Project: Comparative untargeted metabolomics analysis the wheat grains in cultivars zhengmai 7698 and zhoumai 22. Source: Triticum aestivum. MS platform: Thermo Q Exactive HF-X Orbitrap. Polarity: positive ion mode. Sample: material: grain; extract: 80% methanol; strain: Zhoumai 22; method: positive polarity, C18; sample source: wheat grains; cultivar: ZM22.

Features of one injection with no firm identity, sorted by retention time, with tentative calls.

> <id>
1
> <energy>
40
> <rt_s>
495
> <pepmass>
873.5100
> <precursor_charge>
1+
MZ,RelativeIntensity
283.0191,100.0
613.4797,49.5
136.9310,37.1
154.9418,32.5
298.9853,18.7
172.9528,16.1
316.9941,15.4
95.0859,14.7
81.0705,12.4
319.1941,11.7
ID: Fragments with one fitting formula: 95.0859 C7H11+, 81.0705 C6H9+.

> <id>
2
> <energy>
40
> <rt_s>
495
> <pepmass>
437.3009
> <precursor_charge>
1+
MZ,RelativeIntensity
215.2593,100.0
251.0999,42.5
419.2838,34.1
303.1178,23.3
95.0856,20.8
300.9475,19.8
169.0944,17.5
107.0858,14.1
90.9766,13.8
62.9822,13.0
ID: Fragments with one fitting formula: 107.0858 C8H11+, 95.0856 C7H11+. The spectrum may be mixed.

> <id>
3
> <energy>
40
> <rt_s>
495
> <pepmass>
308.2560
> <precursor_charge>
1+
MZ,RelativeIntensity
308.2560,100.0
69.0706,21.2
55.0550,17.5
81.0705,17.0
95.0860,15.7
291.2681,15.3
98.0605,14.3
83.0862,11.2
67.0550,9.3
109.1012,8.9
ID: Fragments with one fitting formula: 98.0605 C5H8NO+, 95.0860 C7H11+, 83.0862 C6H11+, 81.0705 C6H9+, 69.0706 C5H9+, 67.0550 C5H7+, 55.0550 C4H7+. Candidate ion formulas, none certain: C17H35NNaO2+ (score 0.14, explains 78%). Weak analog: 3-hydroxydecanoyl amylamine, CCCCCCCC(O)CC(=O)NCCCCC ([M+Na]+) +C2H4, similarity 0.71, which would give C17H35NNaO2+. The spectrum may be mixed.

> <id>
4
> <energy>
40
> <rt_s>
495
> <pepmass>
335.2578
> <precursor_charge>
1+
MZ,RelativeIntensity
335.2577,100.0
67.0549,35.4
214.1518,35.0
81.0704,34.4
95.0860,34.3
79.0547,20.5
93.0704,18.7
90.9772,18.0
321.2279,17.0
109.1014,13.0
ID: A weak lead: MG 18:3, C21H36O4, [M+H-H2O]+. This scan alone may not settle the call. The spectrum may be mixed.
Peak formulas, by exact mass: m/z 335.2577 precursor; m/z 109.1014 C8H13+; m/z 95.0860 C7H11+; m/z 93.0704 C7H9+; m/z 81.0704 C6H9+; m/z 79.0547 C6H7+; m/z 67.0549 C5H7+

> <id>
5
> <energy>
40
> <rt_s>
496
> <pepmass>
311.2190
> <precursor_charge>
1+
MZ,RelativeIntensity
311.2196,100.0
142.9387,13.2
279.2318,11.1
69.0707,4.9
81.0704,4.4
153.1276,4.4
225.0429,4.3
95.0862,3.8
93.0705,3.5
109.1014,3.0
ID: Ion C16H32NaO4+, likely [M+Na]+ of C16H32O4; structure open. This scan alone may not settle the call. The spectrum may be mixed.
Peak formulas, by exact mass: m/z 311.2196 precursor; m/z 153.1276 C10H17O+; m/z 109.1014 C8H13+; m/z 95.0862 C7H11+; m/z 93.0705 C7H9+; m/z 81.0704 C6H9+; m/z 69.0707 C5H9+

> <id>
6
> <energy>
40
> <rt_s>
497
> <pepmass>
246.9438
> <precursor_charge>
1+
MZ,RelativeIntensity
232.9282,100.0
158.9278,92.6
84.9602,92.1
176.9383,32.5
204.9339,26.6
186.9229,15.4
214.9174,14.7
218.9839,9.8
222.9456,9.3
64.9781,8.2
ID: Likely inorganic or metal-containing ion.

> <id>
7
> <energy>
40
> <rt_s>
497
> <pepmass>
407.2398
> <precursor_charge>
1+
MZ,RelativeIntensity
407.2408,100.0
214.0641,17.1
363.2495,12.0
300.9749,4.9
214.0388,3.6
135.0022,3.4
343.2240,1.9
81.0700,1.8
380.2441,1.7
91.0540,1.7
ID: Fragments with one fitting formula: 91.0540 C7H7+, 81.0700 C6H9+. The spectrum may be mixed.

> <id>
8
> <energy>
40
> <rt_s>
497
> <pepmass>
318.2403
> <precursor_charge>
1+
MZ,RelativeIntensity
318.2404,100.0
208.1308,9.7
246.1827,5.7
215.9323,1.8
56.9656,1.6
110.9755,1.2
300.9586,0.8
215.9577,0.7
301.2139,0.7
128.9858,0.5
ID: Candidate ion formulas, none certain: C18H33NNaO2+ (score 0.09, explains 51%).

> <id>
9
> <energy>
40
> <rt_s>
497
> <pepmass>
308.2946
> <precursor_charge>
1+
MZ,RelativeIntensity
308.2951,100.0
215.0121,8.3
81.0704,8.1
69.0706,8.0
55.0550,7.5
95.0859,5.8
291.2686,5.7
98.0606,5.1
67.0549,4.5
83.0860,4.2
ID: Ion formula probably C20H38NO+.
Peak formulas, by exact mass: m/z 308.2951 precursor; m/z 291.2686 C20H35O+ loss of NH3; m/z 98.0606 C5H8NO+; m/z 95.0859 C7H11+; m/z 83.0860 C6H11+; m/z 81.0704 C6H9+; m/z 69.0706 C5H9+; m/z 67.0549 C5H7+; m/z 55.0550 C4H7+

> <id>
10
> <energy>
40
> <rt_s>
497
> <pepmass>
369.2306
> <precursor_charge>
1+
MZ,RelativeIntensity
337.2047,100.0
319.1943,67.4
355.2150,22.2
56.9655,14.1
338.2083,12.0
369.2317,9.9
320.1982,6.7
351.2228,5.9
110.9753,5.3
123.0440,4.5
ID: Neutral losses: CH4O to 337.2047. Candidate ion formulas, none certain: C17H37O6S+ (score 0.11, explains 74%).

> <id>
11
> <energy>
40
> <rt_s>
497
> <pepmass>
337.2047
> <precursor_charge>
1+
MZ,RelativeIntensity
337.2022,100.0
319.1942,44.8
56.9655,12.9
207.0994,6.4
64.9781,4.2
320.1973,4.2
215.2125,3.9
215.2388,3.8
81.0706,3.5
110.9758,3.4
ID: Neutral losses: H2O to 319.1942. Fragments with one fitting formula: 81.0706 C6H9+. Candidate ion formulas, none certain: C19H30ClN2O+ (score 0.12, explains 41%). The spectrum may be mixed.

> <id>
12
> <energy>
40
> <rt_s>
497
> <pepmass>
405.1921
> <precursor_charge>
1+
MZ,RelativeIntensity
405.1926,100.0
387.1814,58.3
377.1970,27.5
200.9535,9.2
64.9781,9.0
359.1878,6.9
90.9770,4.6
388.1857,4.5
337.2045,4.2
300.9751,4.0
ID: Candidate ion formulas, none certain: C23H25N4O3+ (score 0.63, explains 49%). If right, neutral C23H24N4O3, [M+H]+. Under C23H25N4O3+: fragments: 387.1814 C23H23N4O2+, 377.1970 C22H25N4O2+, 359.1878 C22H23N4O+. The spectrum may be mixed.

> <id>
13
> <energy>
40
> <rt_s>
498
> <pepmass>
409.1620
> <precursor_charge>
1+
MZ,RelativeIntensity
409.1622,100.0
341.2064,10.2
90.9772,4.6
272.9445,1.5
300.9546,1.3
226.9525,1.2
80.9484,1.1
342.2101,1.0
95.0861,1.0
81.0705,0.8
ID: Fragments with one fitting formula: 95.0861 C7H11+, 81.0705 C6H9+.

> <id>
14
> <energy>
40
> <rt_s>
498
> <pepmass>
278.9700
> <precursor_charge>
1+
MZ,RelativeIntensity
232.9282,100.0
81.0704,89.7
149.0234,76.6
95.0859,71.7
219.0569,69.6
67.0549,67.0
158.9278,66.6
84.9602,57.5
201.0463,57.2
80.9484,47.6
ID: Neutral losses: C2H6O to 232.9282. Fragments with one fitting formula: 67.0549 C5H7+. The spectrum may be mixed.

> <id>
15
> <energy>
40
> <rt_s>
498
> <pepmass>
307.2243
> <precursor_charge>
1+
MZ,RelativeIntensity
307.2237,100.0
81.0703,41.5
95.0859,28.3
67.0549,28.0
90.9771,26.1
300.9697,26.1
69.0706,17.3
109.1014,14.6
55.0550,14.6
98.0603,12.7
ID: Fragments with one fitting formula: 109.1014 C8H13+, 98.0603 C5H8NO+, 95.0859 C7H11+, 81.0703 C6H9+, 69.0706 C5H9+, 67.0549 C5H7+, 55.0550 C4H7+. The spectrum may be mixed.

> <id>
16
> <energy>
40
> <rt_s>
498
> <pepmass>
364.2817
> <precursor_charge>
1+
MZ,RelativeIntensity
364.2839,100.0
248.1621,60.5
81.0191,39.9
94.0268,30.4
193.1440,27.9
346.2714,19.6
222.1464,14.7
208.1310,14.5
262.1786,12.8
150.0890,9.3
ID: Neutral losses: H2O to 346.2714. Candidate ion formulas, none certain: C20H39NNaO3+ (score 0.11, explains 86%).

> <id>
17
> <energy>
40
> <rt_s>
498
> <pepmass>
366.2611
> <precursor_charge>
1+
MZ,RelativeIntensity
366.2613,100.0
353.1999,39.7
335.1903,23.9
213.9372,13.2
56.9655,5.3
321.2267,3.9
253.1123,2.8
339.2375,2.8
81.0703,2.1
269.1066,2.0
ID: Ion formula probably C19H37NNaO4+. Another ion of the same compound would help confirm this.

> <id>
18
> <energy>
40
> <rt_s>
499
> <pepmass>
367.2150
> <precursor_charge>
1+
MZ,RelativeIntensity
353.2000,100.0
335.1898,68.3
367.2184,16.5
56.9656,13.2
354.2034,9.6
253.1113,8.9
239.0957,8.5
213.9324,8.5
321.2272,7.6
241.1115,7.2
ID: Neutral losses: CH4O to 335.1898. Candidate ion formulas, none certain: C17H35O6S+ (score 0.38, explains 66%). The spectrum may be mixed.

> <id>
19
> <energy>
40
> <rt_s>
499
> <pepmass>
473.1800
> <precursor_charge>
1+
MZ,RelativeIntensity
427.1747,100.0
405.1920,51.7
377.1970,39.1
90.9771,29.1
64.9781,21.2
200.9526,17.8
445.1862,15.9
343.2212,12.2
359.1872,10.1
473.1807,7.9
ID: Neutral losses: CO to 445.1862, CH2O2 to 427.1747.

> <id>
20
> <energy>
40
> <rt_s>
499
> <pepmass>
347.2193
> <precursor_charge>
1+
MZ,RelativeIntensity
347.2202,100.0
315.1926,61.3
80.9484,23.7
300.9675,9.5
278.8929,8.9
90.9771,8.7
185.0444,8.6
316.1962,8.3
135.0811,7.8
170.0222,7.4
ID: Ion formula C19H32NaO4+; adduct and structure open. Another ion of the same compound would help confirm this. The spectrum may be mixed.

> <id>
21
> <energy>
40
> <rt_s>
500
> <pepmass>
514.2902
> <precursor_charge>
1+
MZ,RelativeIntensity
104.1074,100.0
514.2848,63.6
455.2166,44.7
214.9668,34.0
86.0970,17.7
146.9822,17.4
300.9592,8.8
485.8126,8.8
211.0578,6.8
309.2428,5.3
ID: Neutral losses: C3H9N to 455.2166. Fragments with one fitting formula: 104.1074 C5H14NO+, 86.0970 C5H12N+.

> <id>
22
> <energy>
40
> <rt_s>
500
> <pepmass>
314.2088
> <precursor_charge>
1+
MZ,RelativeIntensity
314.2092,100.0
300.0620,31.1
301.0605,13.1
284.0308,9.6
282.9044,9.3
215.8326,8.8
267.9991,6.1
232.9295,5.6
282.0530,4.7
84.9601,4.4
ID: Not annotated. The spectrum may be mixed.

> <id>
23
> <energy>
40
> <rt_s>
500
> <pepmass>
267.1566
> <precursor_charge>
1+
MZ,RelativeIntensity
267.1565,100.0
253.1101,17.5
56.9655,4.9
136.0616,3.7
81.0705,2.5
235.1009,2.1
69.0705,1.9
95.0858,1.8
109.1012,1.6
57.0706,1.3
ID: Ion C13H24NaO4+, likely [M+Na]+ of C13H24O4; structure open.

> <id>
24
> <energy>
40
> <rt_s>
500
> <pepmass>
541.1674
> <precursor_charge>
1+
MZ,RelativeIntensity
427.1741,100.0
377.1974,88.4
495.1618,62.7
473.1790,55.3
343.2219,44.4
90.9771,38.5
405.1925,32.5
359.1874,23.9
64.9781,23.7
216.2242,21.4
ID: Neutral losses: CH2O2 to 495.1618. Candidate ion formulas, none certain: C24H33N2O8S2+ (score 0.23, explains 73%).

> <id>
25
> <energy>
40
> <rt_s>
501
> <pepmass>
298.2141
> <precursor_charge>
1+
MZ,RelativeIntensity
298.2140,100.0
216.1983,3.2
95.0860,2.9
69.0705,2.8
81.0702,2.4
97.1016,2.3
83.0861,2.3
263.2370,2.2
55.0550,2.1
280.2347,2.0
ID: Ion C18H29NNaO+, likely [M+Na]+ of C18H29NO; structure open. Another ion of the same compound would help confirm this.
Peak formulas, by exact mass: m/z 298.2140 precursor; m/z 97.1016 C7H13+; m/z 95.0860 C7H11+; m/z 83.0861 C6H11+; m/z 81.0702 C6H9+; m/z 69.0705 C5H9+; m/z 55.0550 C4H7+

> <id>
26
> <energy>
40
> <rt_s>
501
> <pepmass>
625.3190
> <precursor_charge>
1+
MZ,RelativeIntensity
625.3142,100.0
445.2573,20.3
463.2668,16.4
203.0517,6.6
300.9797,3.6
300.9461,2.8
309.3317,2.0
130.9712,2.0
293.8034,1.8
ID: Neutral losses: C6H10O5 to 463.2668, C6H12O6 to 445.2573.

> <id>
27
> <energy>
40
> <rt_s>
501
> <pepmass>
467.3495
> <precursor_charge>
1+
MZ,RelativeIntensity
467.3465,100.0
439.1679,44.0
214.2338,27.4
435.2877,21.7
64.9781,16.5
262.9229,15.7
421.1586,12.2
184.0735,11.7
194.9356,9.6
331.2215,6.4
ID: Unassigned. The spectrum may be mixed.

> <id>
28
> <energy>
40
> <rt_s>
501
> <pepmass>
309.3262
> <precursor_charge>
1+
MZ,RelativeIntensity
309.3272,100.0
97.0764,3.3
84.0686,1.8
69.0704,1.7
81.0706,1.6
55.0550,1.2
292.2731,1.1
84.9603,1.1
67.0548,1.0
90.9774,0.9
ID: Ion C20H41N2+, likely [M+H]+ of C20H40N2; structure open. The spectrum may be mixed.
Chance of each structure for C20H40N2 [M+H]+: 0.28 2-heptadecyl-4,5-dihydro-1H-imidazole, CCCCCCCCCCCCCCCCCC1=NCCN1; 0.08 2-(15-methylhexadecyl)-4,5-dihydro-1H-imidazole, CC(C)CCCCCCCCCCCCCCC1=NCCN1; 0.64 other
Peak formulas, by exact mass: m/z 309.3272 precursor; m/z 97.0764 C5H9N2+; m/z 81.0706 C6H9+; m/z 69.0704 C5H9+; m/z 67.0548 C5H7+; m/z 55.0550 C4H7+

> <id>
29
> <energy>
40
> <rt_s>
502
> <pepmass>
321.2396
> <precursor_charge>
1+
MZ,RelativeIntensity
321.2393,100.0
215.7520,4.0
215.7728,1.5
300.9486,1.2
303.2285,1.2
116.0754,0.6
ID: Ion formula C18H34NaO3+; adduct and structure open. Another ion of the same compound would help confirm this.

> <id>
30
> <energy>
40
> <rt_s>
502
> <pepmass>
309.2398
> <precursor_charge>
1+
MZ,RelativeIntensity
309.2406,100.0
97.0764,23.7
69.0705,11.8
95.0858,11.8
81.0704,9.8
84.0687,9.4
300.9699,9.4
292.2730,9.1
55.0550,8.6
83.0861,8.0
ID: Fragments with one fitting formula: 97.0764 C5H9N2+, 95.0858 C7H11+, 83.0861 C6H11+, 81.0704 C6H9+, 69.0705 C5H9+, 55.0550 C4H7+. Candidate ion formulas, none certain: C15H29N6O+ (score 0.39, explains 70%). The spectrum may be mixed.

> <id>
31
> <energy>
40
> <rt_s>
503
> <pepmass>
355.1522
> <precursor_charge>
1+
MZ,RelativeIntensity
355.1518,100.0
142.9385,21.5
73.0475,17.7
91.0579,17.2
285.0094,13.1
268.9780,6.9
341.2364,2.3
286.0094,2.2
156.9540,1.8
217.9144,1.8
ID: Likely siloxane background ion.

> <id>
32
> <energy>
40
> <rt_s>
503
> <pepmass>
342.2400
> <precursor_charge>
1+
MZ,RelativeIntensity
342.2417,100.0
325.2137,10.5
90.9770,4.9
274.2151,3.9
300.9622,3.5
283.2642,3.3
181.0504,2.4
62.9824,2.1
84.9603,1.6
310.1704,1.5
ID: Neutral losses: NH3 to 325.2137. The spectrum may be mixed.

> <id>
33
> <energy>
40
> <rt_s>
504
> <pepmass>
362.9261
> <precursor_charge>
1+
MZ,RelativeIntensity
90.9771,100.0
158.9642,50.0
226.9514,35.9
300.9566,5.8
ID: Likely inorganic or metal-containing ion.

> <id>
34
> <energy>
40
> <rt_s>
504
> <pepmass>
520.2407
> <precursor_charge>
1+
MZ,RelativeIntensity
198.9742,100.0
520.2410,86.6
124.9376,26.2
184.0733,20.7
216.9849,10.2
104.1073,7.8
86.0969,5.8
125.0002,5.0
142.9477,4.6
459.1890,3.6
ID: Fragments with one fitting formula: 104.1073 C5H14NO+, 86.0969 C5H12N+.
